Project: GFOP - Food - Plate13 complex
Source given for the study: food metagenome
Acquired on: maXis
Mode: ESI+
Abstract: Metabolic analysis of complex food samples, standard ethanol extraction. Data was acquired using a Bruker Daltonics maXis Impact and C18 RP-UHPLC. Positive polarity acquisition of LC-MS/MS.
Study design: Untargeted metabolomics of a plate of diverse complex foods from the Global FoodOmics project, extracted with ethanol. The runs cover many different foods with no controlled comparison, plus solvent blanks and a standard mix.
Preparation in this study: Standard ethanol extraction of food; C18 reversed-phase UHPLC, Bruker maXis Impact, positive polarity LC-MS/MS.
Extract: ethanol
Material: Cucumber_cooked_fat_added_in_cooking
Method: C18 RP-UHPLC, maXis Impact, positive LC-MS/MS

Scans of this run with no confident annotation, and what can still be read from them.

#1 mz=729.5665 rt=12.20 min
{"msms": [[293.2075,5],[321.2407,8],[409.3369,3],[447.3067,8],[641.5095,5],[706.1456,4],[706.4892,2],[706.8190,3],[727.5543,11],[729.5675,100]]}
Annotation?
Ion formula probably C43H78NaO7+.

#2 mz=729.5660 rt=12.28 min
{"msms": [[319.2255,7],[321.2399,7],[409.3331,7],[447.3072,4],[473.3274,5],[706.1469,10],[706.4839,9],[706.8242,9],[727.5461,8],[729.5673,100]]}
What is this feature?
Ion formula probably C43H78NaO7+. This scan alone may not settle the call.
Peak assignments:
- 729.5673 C43H78NaO7+ precursor
- 473.3274 C27H46NaO5+

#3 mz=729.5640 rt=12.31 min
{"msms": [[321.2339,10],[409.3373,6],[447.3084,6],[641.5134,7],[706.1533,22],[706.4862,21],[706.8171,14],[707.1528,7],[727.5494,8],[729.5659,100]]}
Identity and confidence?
Ion formula probably C43H78NaO7+. This scan alone may not settle the call.

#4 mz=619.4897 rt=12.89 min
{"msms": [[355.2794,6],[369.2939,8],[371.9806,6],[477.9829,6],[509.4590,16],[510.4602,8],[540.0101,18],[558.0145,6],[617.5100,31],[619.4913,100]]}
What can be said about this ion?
The ion is C36H68NaO6+. This scan alone may not settle the call.

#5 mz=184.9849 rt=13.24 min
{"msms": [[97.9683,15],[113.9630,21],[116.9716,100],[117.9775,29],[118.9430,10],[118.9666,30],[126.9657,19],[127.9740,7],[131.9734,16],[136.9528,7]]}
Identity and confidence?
Likely inorganic or metal-containing ion.
